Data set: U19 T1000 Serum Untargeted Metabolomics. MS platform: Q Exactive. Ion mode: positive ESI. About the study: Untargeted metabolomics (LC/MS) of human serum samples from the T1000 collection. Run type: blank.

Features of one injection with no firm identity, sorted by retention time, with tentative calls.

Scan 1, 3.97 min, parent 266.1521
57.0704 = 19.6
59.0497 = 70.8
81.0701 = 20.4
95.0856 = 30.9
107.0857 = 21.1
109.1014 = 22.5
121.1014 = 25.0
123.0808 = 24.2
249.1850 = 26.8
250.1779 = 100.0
Ion formula C13H25KNO2+; adduct and structure open. Class: Fatty Acyls. This ion alone may not settle the call. Estimated probability 0.94.
Peak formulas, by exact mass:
  m/z 57.0704 C4H9+
  m/z 59.0497 C3H7O+
  m/z 81.0701 C6H9+
  m/z 95.0856 C7H11+
  m/z 107.0857 C8H11+
  m/z 109.1014 C8H13+
  m/z 121.1014 C9H13+
  m/z 123.0808 C8H11O+

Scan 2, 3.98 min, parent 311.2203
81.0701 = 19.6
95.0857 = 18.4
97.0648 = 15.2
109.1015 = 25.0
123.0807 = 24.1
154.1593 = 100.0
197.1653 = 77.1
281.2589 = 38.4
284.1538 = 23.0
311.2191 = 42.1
Ion formula probably C18H31O4+. This scan alone may not settle the call. Much of the strong signal is not assigned to this ion.

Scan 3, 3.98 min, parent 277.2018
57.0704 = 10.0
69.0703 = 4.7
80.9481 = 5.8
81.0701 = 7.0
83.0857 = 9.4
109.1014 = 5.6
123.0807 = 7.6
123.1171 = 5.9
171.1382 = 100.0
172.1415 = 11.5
Tentatively 2-[2-(2-hydroxyethoxy)ethoxy]ethyl octanoate, CCCCCCCC(=O)OCCOCCOCCO (C14H28O5, [M+H]+). Class: Fatty Acyls. Estimated probability 0.60.
Chance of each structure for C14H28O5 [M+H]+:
  2-[2-(2-hydroxyethoxy)ethoxy]ethyl octanoate, CCCCCCCC(=O)OCCOCCOCCO 60%
  not listed 40%
Peak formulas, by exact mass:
  m/z 57.0704 C4H9+
  m/z 69.0703 C5H9+
  m/z 81.0701 C6H9+
  m/z 83.0857 C6H11+
  m/z 109.1014 C8H13+
  m/z 123.0807 C8H11O+
  m/z 123.1171 C9H15+
  m/z 171.1382 C10H19O2+
